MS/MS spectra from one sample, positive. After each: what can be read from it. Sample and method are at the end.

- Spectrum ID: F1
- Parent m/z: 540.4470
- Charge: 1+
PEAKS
85.1018 ... 109 = C6H13+
87.0447 ... 39
89.0603 ... 999
93.0703 ... 30
95.0861 ... 30
133.0861 ... 686
135.8646 ... 23
160.9635 ... 29
177.1128 ... 128
179.1066 ... 26
205.0869 ... 25
239.1058 ... 27
239.1494 ... 46 = C10H23O6+
240.1127 ... 27
279.3315 ... 25
283.1745 ... 57
283.2804 ... 43
284.2857 ... 55
317.9698 ... 27
327.2010 ... 280
395.2651 ... 28
479.3986 ... 30
523.4229 ... 34
END
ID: Tentatively CCCCCCCCCCCCCCOCCOCCOCCOCCOCCOCCOCCO or a related isomer (C28H58O8, [M+NH4]+). Estimated probability 0.59. It comes off at 11.2 min.
Ranked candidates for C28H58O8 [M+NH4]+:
  CCCCCCCCCCCCCCOCCOCCOCCOCCOCCOCCOCCO, p=0.59
  none of these, p=0.41

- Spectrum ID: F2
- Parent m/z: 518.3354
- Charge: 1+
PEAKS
81.0705 ... 12
83.0860 ... 21
85.1018 ... 178 = C6H13+
87.0445 ... 11
89.0603 ... 631 = C4H9O2+
95.0861 ... 14
97.1017 ... 46 = C7H13+
99.1173 ... 17
111.1173 ... 18
117.0914 ... 13
125.0962 ... 36
133.0861 ... 497 = C6H13O3+
151.0965 ... 35
171.1022 ... 18
177.1123 ... 99 = C8H17O4+
189.1125 ... 33
195.1231 ... 33
221.1389 ... 14
227.1278 ... 88 = C12H19O4+
239.1490 ... 348 = C10H23O6+
245.1384 ... 38
271.2628 ... 30
313.2735 ... 53
315.2897 ... 20
377.3259 ... 13
421.3527 ... 999 = C23H49O6+ (H3NO3S lost)
438.3805 ... 39
483.3686 ... 95
END
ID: Tentatively CCCCCCCCCCCCCOCCOCCOCCOCCOCCOS(=O)(=O)O or a related isomer (C23H48O9S, [M+NH4]+). Class: Organic sulfuric acids and derivatives. Estimated probability 0.70. It comes off at 11.4 min.
Ranked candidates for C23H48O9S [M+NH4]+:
  CCCCCCCCCCCCCOCCOCCOCCOCCOCCOS(=O)(=O)O, p=0.70
  none of these, p=0.30

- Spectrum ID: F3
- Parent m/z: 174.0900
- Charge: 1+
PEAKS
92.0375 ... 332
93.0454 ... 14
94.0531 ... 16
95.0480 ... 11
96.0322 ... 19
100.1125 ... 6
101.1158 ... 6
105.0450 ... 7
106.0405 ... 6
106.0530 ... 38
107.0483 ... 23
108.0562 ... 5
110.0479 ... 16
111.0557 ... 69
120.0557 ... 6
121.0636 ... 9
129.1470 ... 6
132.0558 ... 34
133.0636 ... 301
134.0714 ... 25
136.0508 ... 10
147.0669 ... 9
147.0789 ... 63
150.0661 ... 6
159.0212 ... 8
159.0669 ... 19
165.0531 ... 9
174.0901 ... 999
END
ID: Precursor loses HCN to 147.0789. By mass alone: 159.0669 C8H7N4+, 134.0714 C7H8N3+, 132.0558 C7H6N3+. No confident formula. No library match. It comes off at 11.2 min.

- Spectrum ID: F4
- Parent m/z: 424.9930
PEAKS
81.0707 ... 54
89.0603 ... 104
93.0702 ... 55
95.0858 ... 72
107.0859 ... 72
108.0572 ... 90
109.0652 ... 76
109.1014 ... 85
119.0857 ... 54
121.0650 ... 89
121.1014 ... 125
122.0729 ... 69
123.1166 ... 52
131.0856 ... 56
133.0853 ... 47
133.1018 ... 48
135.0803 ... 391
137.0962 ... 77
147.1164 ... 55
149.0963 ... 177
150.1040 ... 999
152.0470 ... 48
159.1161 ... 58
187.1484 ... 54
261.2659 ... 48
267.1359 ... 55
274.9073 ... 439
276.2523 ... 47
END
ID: By mass alone: 149.0963 C10H13O+, 131.0856 C10H11+, 123.1166 C9H15+, 121.1014 C9H13+, 121.0650 C8H9O+, 119.0857 C9H11+, 109.1014 C8H13+, 109.0652 C7H9O+, 107.0859 C8H11+, 95.0858 C7H11+, 93.0702 C7H9+, 89.0603 C4H9O2+, 81.0707 C6H9+. No confident formula. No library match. It comes off at 11.2 min.

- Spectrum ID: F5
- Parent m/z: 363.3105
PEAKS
83.0862 ... 12
85.1018 ... 116 = C6H13+
87.0447 ... 11
89.0603 ... 690
97.1017 ... 18
99.1174 ... 39
107.0708 ... 36
111.1172 ... 14
133.0862 ... 250
149.0235 ... 999
151.0965 ... 36
167.0338 ... 25
177.1123 ... 39
195.1230 ... 111 = C8H19O5+
265.1452 ... 13
348.0551 ... 11
363.3120 ... 36 = C20H43O5+ (precursor)
END
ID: C20H43O5+; most likely C20H42O5 as [M+H]+. No structure assigned. Class: Organooxygen compounds. Estimated probability 0.98. It comes off at 11.3 min.
Ranked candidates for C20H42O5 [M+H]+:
  3,6,9,12-Tetraoxatetracosan-1-ol, CCCCCCCCCCCCOCCOCCOCCOCCO, p=0.22
  2-[2-[2-[2-(3-methylundecoxy)ethoxy]ethoxy]ethoxy]ethanol, CCCCCCCCC(C)CCOCCOCCOCCOCCO, p=0.05
  none of these, p=0.73

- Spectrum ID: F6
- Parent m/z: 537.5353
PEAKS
91.0580 ... 60
223.0636 ... 31
225.0429 ... 31
254.2478 ... 12
268.9787 ... 16
281.2952 ... 294 = C18H37N2+
282.2792 ... 999 = C18H36NO+
285.0096 ... 60
299.0614 ... 26
299.3057 ... 188 = C18H39N2O+
355.0701 ... 75
537.5356 ... 54 = C34H69N2O2+ (precursor)
END
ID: Tentatively N-[2-(hexadecanoylamino)ethyl]hexadecanamide, CCCCCCCCCCCCCCCC(=O)NCCNC(=O)CCCCCCCCCCCCCCC or a related isomer (C34H68N2O2, [M+H]+). Estimated probability 0.57. It comes off at 11.2 min.
Ranked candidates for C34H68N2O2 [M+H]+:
  N-[2-(hexadecanoylamino)ethyl]hexadecanamide, CCCCCCCCCCCCCCCC(=O)NCCNC(=O)CCCCCCCCCCCCCCC, p=0.57
  none of these, p=0.43

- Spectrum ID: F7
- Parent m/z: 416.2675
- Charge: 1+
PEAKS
83.0862 ... 11
85.1018 ... 148 = C6H13+
89.0603 ... 999 = C4H9O2+
97.1016 ... 26
99.1173 ... 15
107.0707 ... 58 = C4H11O3+
111.1171 ... 17
133.0860 ... 352 = C6H13O3+
151.0966 ... 931 = C6H15O4+
257.2476 ... 43 = C16H33O2+
319.2843 ... 885 = C18H39O4+ (H3NO3S lost)
END
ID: [M+NH4]+ of C18H38O7S; probably 2-[2-(2-dodecoxyethoxy)ethoxy]ethyl hydrogen sulfate, CCCCCCCCCCCCOCCOCCOCCOS(=O)(=O)O or a near isomer. Estimated probability 0.70. It comes off at 11.2 min.
Ranked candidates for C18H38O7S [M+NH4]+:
  2-[2-(2-dodecoxyethoxy)ethoxy]ethyl hydrogen sulfate, CCCCCCCCCCCCOCCOCCOCCOS(=O)(=O)O, p=0.70
  none of these, p=0.30

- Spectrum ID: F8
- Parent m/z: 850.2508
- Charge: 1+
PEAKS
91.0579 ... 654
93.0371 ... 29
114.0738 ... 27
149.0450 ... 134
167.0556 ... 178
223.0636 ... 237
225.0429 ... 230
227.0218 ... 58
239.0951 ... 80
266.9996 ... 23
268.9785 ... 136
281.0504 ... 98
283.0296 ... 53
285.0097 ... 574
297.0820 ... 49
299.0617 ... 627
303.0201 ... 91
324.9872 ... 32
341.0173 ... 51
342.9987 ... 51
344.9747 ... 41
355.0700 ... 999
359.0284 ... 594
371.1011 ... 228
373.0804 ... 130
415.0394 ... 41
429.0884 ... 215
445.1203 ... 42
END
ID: Likely siloxane background ion. Estimated probability 0.95. It comes off at 11.2 min.

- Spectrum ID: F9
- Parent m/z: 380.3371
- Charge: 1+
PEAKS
83.0862 ... 14
85.1018 ... 148 = C6H13+
87.0445 ... 17
89.0603 ... 999
97.1016 ... 27
99.1174 ... 14
107.0707 ... 61 = C4H11O3+
111.1174 ... 17
133.0861 ... 419
151.0966 ... 66 = C6H15O4+
177.1124 ... 89
195.1229 ... 295 = C8H19O5+
213.2216 ... 11
257.2482 ... 36
319.2849 ... 13
363.3106 ... 352 = C20H43O5+ (NH3 lost)
END
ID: [M+NH4]+ of C20H42O5; probably 3,6,9,12-Tetraoxatetracosan-1-ol, CCCCCCCCCCCCOCCOCCOCCOCCO or a near isomer. Estimated probability 0.83. It comes off at 11.4 min.
Ranked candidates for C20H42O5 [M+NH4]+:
  3,6,9,12-Tetraoxatetracosan-1-ol, CCCCCCCCCCCCOCCOCCOCCOCCO, p=0.83
  2-[2-[2-[2-(3-methylundecoxy)ethoxy]ethoxy]ethoxy]ethanol, CCCCCCCCC(C)CCOCCOCCOCCOCCO, p=0.06
  none of these, p=0.11

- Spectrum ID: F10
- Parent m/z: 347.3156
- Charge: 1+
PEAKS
83.0862 ... 20
85.1018 ... 154 = C6H13+
89.0603 ... 999
97.1018 ... 28
107.0707 ... 53 = C4H11O3+
111.1172 ... 12
133.0861 ... 191
151.0966 ... 297 = C6H15O4+
END
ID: [M+H]+ of C20H42O4; probably 2-[2-(2-tetradecoxyethoxy)ethoxy]ethanol, CCCCCCCCCCCCCCOCCOCCOCCO or a near isomer. Class: Organooxygen compounds. Estimated probability 0.72. It comes off at 11.3 min.
Ranked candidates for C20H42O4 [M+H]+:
  2-[2-(2-tetradecoxyethoxy)ethoxy]ethanol, CCCCCCCCCCCCCCOCCOCCOCCO, p=0.72
  none of these, p=0.28

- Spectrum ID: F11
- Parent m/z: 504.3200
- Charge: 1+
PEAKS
83.0864 ... 19
85.1018 ... 138 = C6H13+
87.0446 ... 17
89.0603 ... 999 = C4H9O2+
97.1017 ... 40 = C7H13+
99.1173 ... 17
107.0706 ... 14
111.1172 ... 21
117.0913 ... 28
125.0961 ... 10
133.0861 ... 587 = C6H13O3+
151.0965 ... 40 = C6H15O4+
169.1954 ... 11
177.1124 ... 118 = C8H17O4+
195.1233 ... 40 = C8H19O5+
213.2210 ... 19
221.1385 ... 17
239.1490 ... 310 = C10H23O6+
257.2476 ... 70 = C16H33O2+
285.2422 ... 12
301.2735 ... 37
363.3109 ... 20
407.3370 ... 991 = C22H47O6+ (H3NO3S lost)
424.3596 ... 23
469.3511 ... 14
END
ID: [M+NH4]+ of C22H46O9S; probably C12-alkyl-5-ethoxy-sulfate, CCCCCCCCCCCCOCCOCCOCCOCCOCCOS(=O)(=O)O or a near isomer. Estimated probability 0.74. It comes off at 11.4 min.
Ranked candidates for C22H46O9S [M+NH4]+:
  C12-alkyl-5-ethoxy-sulfate, CCCCCCCCCCCCOCCOCCOCCOCCOCCOS(=O)(=O)O, p=0.74
  none of these, p=0.26

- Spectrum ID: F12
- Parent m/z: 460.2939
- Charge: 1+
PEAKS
83.0862 ... 12
85.1018 ... 141 = C6H13+
87.0447 ... 12
89.0603 ... 940 = C4H9O2+
97.1017 ... 27
99.1172 ... 14
107.0707 ... 56 = C4H11O3+
111.1172 ... 20
133.0860 ... 422 = C6H13O3+
151.0965 ... 68 = C6H15O4+
177.1122 ... 111 = C8H17O4+
195.1228 ... 438 = C8H19O5+
257.2474 ... 53 = C16H33O2+
319.2847 ... 14
363.3105 ... 999 = C20H43O5+ (H3NO3S lost)
END
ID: [M+NH4]+ of C20H42O8S; probably CCCCCCCCCCCCOCCOCCOCCOCCOS(=O)(=O)O or a near isomer. Estimated probability 0.75. It comes off at 11.3 min.
Ranked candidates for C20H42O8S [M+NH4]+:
  CCCCCCCCCCCCOCCOCCOCCOCCOS(=O)(=O)O, p=0.75
  none of these, p=0.25

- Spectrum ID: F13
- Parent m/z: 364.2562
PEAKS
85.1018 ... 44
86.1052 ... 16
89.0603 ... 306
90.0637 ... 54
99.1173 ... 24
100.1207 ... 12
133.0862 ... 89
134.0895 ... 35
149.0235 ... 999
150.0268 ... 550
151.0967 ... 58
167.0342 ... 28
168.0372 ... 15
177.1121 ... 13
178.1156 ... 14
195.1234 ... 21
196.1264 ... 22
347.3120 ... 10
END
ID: Tentatively Diheptyl phthalate, CCCCCCCOC(=O)c1ccccc1C(=O)OCCCCCCC or a related isomer (C22H34O4, [M+H]+). The selected precursor is its M+1 isotope peak. Estimated probability 0.54. It comes off at 11.4 min.

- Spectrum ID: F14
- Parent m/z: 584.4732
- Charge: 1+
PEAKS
83.0863 ... 35
85.1019 ... 162 = C6H13+
87.0448 ... 93 = C4H7O2+
89.0603 ... 999 = C4H9O2+
90.0559 ... 16
91.0763 ... 16
97.1017 ... 49 = C7H13+
99.1176 ... 20
111.0917 ... 15
111.1173 ... 29
117.0913 ... 45 = C6H13O2+
125.1326 ... 20
131.0703 ... 17
133.0861 ... 582 = C6H13O3+
161.1180 ... 17
177.1123 ... 185 = C8H17O4+
195.1246 ... 18
221.1391 ... 39
241.2528 ... 18
283.1743 ... 25
285.2790 ... 84 = C18H37O2+
315.7994 ... 15
329.3066 ... 49
371.2267 ... 75
375.3417 ... 15
465.8096 ... 15
567.4485 ... 103 = C30H63O9+ (NH3 lost)
584.4755 ... 25 = C30H66NO9+ (precursor)
END
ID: Tentatively CCCCCCCCCCCCCCOCCOCCOCCOCCOCCOCCOCCOCCO or a related isomer (C30H62O9, [M+NH4]+). Estimated probability 0.65. It comes off at 11.3 min.
Ranked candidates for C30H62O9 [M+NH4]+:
  CCCCCCCCCCCCCCOCCOCCOCCOCCOCCOCCOCCOCCO, p=0.65
  none of these, p=0.35

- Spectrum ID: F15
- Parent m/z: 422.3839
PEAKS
85.1019 ... 285 = C6H13+
87.0446 ... 183 = C4H7O2+
89.0604 ... 617
103.0394 ... 90 = C4H7O3+
107.0707 ... 94 = C4H11O3+
117.0549 ... 265 = C5H9O3+
127.1124 ... 153 = C8H15O+
131.0341 ... 101
133.0861 ... 311
149.0235 ... 999
151.0965 ... 104 = C6H15O4+
163.0970 ... 168 = C7H15O4+
171.1380 ... 113 = C10H19O2+
172.1418 ... 82
177.1118 ... 84
191.0923 ... 74
195.1228 ... 361 = C8H19O5+
223.1161 ... 100
247.1485 ... 171
250.1357 ... 177
265.0633 ... 190
274.0350 ... 96
301.0226 ... 90
342.2708 ... 254
377.3271 ... 202 = C21H45O5+ (C2H7N lost)
405.2198 ... 145
405.3586 ... 134 = C23H49O5+ (NH3 lost)
422.3814 ... 99 = C23H52NO5+ (precursor)
END
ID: Tentative composition C23H52NO5+. Estimated probability 0.59. It comes off at 11.1 min.
Ranked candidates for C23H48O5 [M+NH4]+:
  2-[2-[2-(2-pentadecoxyethoxy)ethoxy]ethoxy]ethanol, CCCCCCCCCCCCCCCOCCOCCOCCOCCO, p=0.34
  none of these, p=0.66

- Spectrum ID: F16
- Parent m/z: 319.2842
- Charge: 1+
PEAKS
81.0229 ... 16
81.0705 ... 24
83.9390 ... 17
85.0657 ... 20
85.1019 ... 175 = C6H13+
89.0603 ... 999
95.0862 ... 37
107.0707 ... 59 = C4H11O3+
107.0858 ... 39
109.1021 ... 30
121.1014 ... 24
123.1169 ... 35
131.0860 ... 20
133.0861 ... 207
133.1016 ... 31
147.1168 ... 35
151.0966 ... 289 = C6H15O4+
159.1172 ... 23
171.1180 ... 18
175.1121 ... 25
199.1484 ... 18
287.2371 ... 35
301.1818 ... 24
END
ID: [M+H]+ of C18H38O4; probably Triethylene Glycol Monododecyl Ether, CCCCCCCCCCCCOCCOCCOCCO or a near isomer. Estimated probability 0.79. It comes off at 11.3 min.
Ranked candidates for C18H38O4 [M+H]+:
  Triethylene Glycol Monododecyl Ether, CCCCCCCCCCCCOCCOCCOCCO, p=0.79
  none of these, p=0.21

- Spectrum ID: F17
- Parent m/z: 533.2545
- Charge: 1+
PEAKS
442.2159 ... 13
456.2323 ... 17
459.2539 ... 14
461.2361 ... 15
471.1827 ... 21
471.2547 ... 33 = C32H31N4+ (CH2O3 lost)
473.2359 ... 12
476.2546 ... 10
485.1967 ... 26
486.2025 ... 26
487.2513 ... 37 = C32H31N4O+ (CH2O2 lost)
499.2148 ... 13
500.2208 ... 132 = C32H28N4O2+•
501.2288 ... 9
505.2599 ... 46 = C32H33N4O2+ (CO lost)
515.2446 ... 806 = C33H31N4O2+ (H2O lost)
518.2297 ... 17
533.2551 ... 999 = C33H33N4O3+ (precursor)
END
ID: C33H33N4O3+; most likely C33H32N4O3 as [M+H]+. No structure assigned. Class: Tetrapyrroles and derivatives. Estimated probability 0.81. It comes off at 11.4 min.

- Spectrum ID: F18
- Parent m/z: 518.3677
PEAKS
81.0705 ... 48 = C6H9+
83.0861 ... 45 = C6H11+
85.1018 ... 248 = C6H13+
89.0603 ... 740
93.0703 ... 24
95.0862 ... 46 = C7H11+
97.1015 ... 50 = C7H13+
99.1171 ... 22
109.1016 ... 35
111.1173 ... 39
117.0550 ... 30
121.1014 ... 33
123.1171 ... 23
133.0861 ... 557
135.1172 ... 39
149.1326 ... 19
151.0968 ... 52 = C6H15O4+
159.0653 ... 999 = C7H11O4+
177.1126 ... 96
195.1224 ... 33
221.1387 ... 19
239.1490 ... 409 = C10H23O6+
265.2523 ... 55
271.2636 ... 30
315.2896 ... 22
381.3003 ... 511 = C23H41O4+
421.3527 ... 975 = C23H49O6+ (C4H3NO2 lost)
438.3786 ... 35
END
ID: Tentatively 2,3-diacetyloxypropyl 9-acetyloxyoctadecanoate, CCCCCCCCCC(CCCCCCCC(=O)OCC(COC(C)=O)OC(C)=O)OC(C)=O or a related isomer (C27H48O8, [M+NH4]+). Estimated probability 0.51. It comes off at 11.3 min.

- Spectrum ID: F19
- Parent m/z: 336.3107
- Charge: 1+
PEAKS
83.0862 ... 22
85.1018 ... 142 = C6H13+
89.0603 ... 999
97.1018 ... 30
99.1172 ... 11
107.0707 ... 66 = C4H11O3+
111.1170 ... 21
133.0861 ... 300
151.0966 ... 688 = C6H15O4+
257.2478 ... 21
319.2843 ... 215 = C18H39O4+ (NH3 lost)
END
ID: [M+NH4]+ of C18H38O4; probably Triethylene Glycol Monododecyl Ether, CCCCCCCCCCCCOCCOCCOCCO or a near isomer. Estimated probability 0.72. It comes off at 11.2 min.
Ranked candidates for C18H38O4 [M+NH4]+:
  Triethylene Glycol Monododecyl Ether, CCCCCCCCCCCCOCCOCCOCCO, p=0.72
  2-[2-[2-(10-methylundecoxy)ethoxy]ethoxy]ethanol, CC(C)CCCCCCCCCOCCOCCOCCO, p=0.06
  2-[2-[2-(3-methylundecoxy)ethoxy]ethoxy]ethanol, CCCCCCCCC(C)CCOCCOCCOCCO, p=0.05
  2-[2-[2-(9-methylundecoxy)ethoxy]ethoxy]ethanol, CCC(C)CCCCCCCCOCCOCCOCCO, p=0.04
  2-[2-[2-(5-methylundecoxy)ethoxy]ethoxy]ethanol, CCCCCCC(C)CCCCOCCOCCOCCO, p=0.03
  none of these, p=0.10

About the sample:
Source given for the study: environmental samples
MS platform: Q Exactive
Preparation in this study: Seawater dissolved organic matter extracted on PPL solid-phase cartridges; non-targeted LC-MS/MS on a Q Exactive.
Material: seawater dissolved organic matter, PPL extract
Extract: PPL solid-phase extraction
Setting: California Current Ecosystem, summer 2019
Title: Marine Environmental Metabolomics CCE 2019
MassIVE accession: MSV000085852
